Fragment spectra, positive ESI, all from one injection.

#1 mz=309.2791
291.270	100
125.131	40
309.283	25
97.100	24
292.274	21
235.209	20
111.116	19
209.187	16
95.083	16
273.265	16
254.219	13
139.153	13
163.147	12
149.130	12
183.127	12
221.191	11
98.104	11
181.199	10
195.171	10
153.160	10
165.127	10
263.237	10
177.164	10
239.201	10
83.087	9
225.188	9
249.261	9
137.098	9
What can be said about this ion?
Precursor loses H2O to 291.270. Ion formula C20H37O2+; adduct and structure open. Retention 7.9 min.

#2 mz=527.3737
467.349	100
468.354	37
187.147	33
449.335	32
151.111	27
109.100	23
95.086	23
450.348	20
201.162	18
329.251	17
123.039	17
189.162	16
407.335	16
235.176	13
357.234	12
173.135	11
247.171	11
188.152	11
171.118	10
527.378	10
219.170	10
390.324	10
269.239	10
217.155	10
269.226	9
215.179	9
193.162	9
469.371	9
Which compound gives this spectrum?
Tentative composition C33H51O5+. A better scan would help confirm this. Confidence 0.88. Retention 7.9 min.
Structure candidates for C33H50O5 [M+H]+, most likely first: COC(=O)C12CCC3(C)C(=CCC4C5(C)CCC(=O)C(C)(C)C5CCC43C)C1CC(C)(C)C(OC(C)=O)C2 16%; none of these 84%

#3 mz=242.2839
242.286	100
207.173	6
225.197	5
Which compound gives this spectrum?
Tentative composition C16H36N+. A better scan would help confirm this. Retention 8.0 min.

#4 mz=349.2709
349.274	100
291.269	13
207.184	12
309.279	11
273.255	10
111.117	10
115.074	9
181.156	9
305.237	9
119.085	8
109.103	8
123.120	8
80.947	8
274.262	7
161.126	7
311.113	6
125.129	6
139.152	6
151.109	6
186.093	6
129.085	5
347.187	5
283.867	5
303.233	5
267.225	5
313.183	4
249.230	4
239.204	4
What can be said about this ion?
Tentative composition C22H37O3+. A better scan would help confirm this. Retention 8.0 min.

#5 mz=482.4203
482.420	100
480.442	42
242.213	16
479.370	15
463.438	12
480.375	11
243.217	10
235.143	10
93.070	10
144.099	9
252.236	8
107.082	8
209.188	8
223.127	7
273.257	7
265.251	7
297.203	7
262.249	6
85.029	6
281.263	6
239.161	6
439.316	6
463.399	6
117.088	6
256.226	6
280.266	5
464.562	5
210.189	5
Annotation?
Low-mass fragments fit 93.070 C7H9+, 85.029 C4H5O2+. Formula: undetermined. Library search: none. Retention 8.0 min.

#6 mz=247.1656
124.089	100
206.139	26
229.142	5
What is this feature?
Ion formula C12H19N6+; adduct and structure open. A better scan would help confirm this. Some main peaks are unassigned, so the spectrum may be mixed. Retention 8.0 min.

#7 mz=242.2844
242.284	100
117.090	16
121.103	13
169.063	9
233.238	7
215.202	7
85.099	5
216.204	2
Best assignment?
Ion formula C16H36N+; adduct and structure open. A better scan would help confirm this. Retention 8.0 min.

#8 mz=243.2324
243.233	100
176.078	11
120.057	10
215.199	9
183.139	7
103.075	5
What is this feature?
Tentative composition C15H31O2+. Retention 8.1 min.

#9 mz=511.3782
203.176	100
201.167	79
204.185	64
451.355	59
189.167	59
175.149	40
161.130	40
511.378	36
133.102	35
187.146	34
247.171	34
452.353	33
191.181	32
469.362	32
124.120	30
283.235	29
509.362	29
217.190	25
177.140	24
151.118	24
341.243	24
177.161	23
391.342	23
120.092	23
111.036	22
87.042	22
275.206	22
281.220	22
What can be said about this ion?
Precursor loses C2H4O2 to 451.355. Ion formula C33H51O4+; adduct and structure open. Some main peaks are unassigned, so the spectrum may be mixed. Retention 8.1 min.

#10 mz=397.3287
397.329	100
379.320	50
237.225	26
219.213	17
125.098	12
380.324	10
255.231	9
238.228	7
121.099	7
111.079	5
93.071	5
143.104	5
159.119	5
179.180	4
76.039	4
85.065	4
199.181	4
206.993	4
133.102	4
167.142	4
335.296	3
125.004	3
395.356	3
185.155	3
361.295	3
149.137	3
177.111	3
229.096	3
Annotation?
Precursor loses H2O to 379.320. Ion formula C24H45O4+; adduct and structure open. A better scan would help confirm this. Retention 8.1 min.

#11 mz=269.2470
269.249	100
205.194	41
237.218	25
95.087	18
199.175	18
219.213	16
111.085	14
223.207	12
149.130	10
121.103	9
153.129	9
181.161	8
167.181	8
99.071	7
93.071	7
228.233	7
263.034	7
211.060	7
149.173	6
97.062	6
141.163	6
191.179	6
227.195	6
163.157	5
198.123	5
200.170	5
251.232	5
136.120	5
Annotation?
Precursor loses C2H6O to 223.207. Ion C17H33O2+, likely [M+H]+ of C17H32O2; structure open. Retention 8.1 min.

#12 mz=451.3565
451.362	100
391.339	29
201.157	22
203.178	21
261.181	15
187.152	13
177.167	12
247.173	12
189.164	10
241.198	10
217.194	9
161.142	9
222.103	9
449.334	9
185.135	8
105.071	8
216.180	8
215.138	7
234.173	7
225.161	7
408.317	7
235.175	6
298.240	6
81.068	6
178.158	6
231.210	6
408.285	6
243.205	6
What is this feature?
Low-mass fragments fit 105.071 C8H9+. Formula: undetermined. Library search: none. Retention 8.1 min.

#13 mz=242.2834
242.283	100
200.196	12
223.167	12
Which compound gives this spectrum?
Tentative composition C16H36N+. Retention 8.1 min.

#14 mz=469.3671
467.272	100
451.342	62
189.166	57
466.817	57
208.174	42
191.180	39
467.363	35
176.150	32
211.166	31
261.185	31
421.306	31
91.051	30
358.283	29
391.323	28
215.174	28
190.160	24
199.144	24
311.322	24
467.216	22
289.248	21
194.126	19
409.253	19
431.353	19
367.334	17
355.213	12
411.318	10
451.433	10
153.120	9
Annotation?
Ion formula C31H49O3+; adduct and structure open. A better scan would help confirm this. Some main peaks are unassigned, so the spectrum may be mixed. Retention 8.1 min.

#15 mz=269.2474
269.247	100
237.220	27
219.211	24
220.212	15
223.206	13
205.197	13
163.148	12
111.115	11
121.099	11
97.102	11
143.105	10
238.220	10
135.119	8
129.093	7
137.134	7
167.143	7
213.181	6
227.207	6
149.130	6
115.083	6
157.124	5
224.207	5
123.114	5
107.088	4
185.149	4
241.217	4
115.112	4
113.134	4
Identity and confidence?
Precursor loses C2H4 to 241.217, CH4O to 237.220, C2H6O to 223.206. Fragment formulas: 237.220 C16H29O+, 223.206 C15H27O+, 219.211 C16H27+, 97.102 C7H13+. Ion formula C17H33O2+; adduct and structure open. Retention 8.1 min.

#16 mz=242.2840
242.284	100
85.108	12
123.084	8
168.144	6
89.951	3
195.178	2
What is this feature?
Ion formula C16H36N+; adduct and structure open. Retention 8.1 min.

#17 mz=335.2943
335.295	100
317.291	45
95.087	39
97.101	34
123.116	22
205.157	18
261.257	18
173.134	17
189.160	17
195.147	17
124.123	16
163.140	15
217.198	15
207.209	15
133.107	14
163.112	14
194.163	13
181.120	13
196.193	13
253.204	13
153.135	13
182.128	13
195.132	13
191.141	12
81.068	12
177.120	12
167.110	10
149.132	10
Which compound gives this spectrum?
Fragment formulas: 205.157 C14H21O+, 123.116 C9H15+, 97.101 C7H13+, 95.087 C7H11+. Tentative composition C22H39O2+. Retention 8.1 min.

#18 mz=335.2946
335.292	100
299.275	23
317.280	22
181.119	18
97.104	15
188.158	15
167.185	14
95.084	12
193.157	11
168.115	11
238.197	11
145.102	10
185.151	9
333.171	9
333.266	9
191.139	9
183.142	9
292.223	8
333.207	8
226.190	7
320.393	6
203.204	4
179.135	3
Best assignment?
Precursor loses 2 H2O to 299.275. Ion formula C22H39O2+; adduct and structure open. A better scan would help confirm this. Retention 8.2 min.

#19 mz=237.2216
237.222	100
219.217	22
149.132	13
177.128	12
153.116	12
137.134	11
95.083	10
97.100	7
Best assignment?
Tentative composition C16H29O+. Retention 8.2 min.

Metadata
Organism: Homo sapiens
Mass spectrometer: maXis
Preparation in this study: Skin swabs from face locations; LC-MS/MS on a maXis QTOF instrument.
Sample metadata: material: facial skin swab; time: day 14, 0 hours after use; treatment: Colgate facial cleanser
Study: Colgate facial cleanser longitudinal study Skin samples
